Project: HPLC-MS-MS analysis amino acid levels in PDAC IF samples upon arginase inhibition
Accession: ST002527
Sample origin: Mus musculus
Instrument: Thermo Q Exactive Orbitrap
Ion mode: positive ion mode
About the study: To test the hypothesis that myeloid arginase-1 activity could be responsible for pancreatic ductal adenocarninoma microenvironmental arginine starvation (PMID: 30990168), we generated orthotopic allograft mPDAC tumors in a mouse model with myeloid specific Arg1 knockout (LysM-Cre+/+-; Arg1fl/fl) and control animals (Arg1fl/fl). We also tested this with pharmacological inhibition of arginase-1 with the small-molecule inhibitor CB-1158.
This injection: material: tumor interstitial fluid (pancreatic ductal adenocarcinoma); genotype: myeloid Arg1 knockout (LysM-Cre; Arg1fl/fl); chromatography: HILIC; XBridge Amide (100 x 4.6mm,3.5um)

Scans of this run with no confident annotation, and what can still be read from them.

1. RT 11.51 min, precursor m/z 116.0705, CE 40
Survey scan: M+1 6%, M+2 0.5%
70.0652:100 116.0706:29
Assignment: Best structure, with high confidence: Proline, O=C(O)C1CCCN1 (C5H9NO2, [M+H]+). This scan alone may not settle the call. Estimated probability 0.90.
Structure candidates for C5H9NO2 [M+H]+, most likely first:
- Proline, O=C(O)C1CCCN1, p=90%
- other, p=10%

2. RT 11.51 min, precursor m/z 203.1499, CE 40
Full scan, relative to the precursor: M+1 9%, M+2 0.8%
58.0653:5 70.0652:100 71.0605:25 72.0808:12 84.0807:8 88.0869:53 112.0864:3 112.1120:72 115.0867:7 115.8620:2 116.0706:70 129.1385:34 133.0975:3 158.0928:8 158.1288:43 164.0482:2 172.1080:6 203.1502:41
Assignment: Tentatively Symmetric dimethylarginine, CN=C(NC)NCCCC(N)C(=O)O (C8H18N4O2, [M+H]+). Class: Carboxylic acids and derivatives. Estimated probability 0.51.
Structure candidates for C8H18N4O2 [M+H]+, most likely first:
- Symmetric dimethylarginine, CN=C(NC)NCCCC(N)C(=O)O, p=51%
- N,N-dimethylarginine, [H]N=C(NCCCC(N)C(=O)O)N(C)C, p=12%
- other, p=37%

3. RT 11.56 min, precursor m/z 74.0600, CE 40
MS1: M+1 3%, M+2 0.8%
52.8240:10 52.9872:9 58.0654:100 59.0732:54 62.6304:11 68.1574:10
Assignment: Ion formula C3H8NO+; adduct and structure open.

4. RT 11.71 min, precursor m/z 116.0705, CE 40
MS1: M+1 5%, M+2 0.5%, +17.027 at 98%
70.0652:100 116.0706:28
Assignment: [M+H]+ of C5H9NO2, probably Proline, O=C(O)C1CCCN1. This scan alone may not settle the call. Estimated probability 0.86.
Structure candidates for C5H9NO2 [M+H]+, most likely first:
- Proline, O=C(O)C1CCCN1, p=86%
- other, p=14%

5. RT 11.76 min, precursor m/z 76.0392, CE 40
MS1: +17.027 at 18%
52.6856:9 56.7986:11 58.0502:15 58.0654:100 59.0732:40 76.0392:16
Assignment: Ion formula C2H6NO2+; adduct and structure open. Much of the strong signal is not assigned to this ion.

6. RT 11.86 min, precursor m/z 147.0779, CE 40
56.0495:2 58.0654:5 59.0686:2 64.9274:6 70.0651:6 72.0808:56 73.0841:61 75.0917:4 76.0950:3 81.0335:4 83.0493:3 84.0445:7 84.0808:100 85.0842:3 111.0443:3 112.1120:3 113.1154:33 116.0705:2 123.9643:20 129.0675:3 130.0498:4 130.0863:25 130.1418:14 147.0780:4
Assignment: Small ions: 84.0808 C5H10N+, 84.0445 C4H6NO+, 72.0808 C4H10N+, 70.0651 C4H8N+, 58.0654 C3H8N+. Possible markers: 84.0808 (lysine or pipecolate immonium). The spectrum may be mixed.

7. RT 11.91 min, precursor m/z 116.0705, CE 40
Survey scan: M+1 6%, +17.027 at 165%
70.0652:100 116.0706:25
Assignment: Likely formula C5H9NO2 ([M+H]+, ion C5H10NO2+). Class: Carboxylic acids and derivatives. This scan alone may not settle the call. Estimated probability 0.71.
Structure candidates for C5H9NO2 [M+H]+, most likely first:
- Proline, O=C(O)C1CCCN1, p=31%
- Allylglycine, C=CCC(N)C(=O)O, p=3%
- other, p=66%

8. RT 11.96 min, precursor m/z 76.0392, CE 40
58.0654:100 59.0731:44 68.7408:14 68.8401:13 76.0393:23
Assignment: Ion formula C2H6NO2+; adduct and structure open. Much of the strong signal is not assigned to this ion.

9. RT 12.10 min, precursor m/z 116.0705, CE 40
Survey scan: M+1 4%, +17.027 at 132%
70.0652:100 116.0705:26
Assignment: Best structure, with high confidence: Proline, O=C(O)C1CCCN1 (C5H9NO2, [M+H]+). This scan alone may not settle the call. Estimated probability 0.90.
Structure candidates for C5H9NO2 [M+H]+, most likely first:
- Proline, O=C(O)C1CCCN1, p=90%
- other, p=10%

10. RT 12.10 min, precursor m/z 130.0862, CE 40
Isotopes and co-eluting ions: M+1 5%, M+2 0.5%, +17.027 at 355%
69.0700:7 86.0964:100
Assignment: Fragments: 86.0964 C5H12N+, 69.0700 C5H9+. Ion formula C6H12NO2+; adduct and structure open. Estimated probability 1.00.

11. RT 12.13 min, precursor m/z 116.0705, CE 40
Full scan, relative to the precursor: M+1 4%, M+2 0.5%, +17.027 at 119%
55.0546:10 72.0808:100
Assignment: Fragment formulas: 72.0808 C4H10N+, 55.0546 C4H7+. Ion formula C5H10NO2+; adduct and structure open. Estimated probability 1.00.

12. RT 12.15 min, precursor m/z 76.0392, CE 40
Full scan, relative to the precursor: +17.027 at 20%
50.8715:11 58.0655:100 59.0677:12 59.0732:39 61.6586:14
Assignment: Ion formula C2H6NO2+; adduct and structure open. Much of the strong signal is not assigned to this ion.

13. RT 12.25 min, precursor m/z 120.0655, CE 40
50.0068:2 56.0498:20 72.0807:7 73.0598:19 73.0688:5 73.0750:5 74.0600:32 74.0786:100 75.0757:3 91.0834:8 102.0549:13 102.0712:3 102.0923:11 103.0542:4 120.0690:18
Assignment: Peaks explained: 102.0549 C4H8NO2+, 74.0600 C3H8NO+, 56.0498 C3H6N+. Ion formula C4H10NO3+; adduct and structure open. The spectrum may be mixed.

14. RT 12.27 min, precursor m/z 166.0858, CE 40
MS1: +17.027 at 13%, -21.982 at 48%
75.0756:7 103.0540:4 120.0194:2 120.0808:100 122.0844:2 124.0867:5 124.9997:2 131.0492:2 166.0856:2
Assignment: Likely formula C9H11NO2 ([M+H]+, ion C9H12NO2+). This scan alone may not settle the call. Estimated probability 0.79.
Structure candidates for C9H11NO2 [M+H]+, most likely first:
- Phenylalanine, NC(Cc1ccccc1)C(=O)O, p=32%
- other, p=68%

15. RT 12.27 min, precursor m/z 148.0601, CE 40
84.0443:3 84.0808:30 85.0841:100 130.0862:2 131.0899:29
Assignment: Ion formula C5H10NO4+; adduct and structure open. Much of the strong signal is not assigned to this ion. The spectrum may be mixed.

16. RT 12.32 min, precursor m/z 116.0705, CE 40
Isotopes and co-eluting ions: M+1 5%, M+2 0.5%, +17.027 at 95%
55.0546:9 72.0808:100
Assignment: Peaks explained: 72.0808 C4H10N+, 55.0546 C4H7+. Ion formula C5H10NO2+; adduct and structure open. Estimated probability 1.00.

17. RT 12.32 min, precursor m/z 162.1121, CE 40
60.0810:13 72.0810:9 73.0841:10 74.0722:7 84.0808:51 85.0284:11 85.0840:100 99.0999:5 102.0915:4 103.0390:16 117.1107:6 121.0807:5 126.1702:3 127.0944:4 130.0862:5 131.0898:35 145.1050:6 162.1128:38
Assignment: Fragment formulas: 103.0390 C4H7O3+, 85.0284 C4H5O2+, 84.0808 C5H10N+, 60.0810 C3H10N+. Ion formula probably C7H16NO3+. Much of the strong signal is not assigned to this ion. The spectrum may be mixed.

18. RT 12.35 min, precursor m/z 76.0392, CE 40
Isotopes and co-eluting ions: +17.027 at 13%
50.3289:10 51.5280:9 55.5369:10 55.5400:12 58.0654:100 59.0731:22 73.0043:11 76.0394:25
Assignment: Ion formula probably C2H6NO2+. Much of the strong signal is not assigned to this ion.

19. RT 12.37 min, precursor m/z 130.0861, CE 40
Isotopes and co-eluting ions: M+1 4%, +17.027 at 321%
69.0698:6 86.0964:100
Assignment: Peaks explained: 86.0964 C5H12N+, 69.0698 C5H9+. Ion formula C6H12NO2+; adduct and structure open. Estimated probability 1.00.
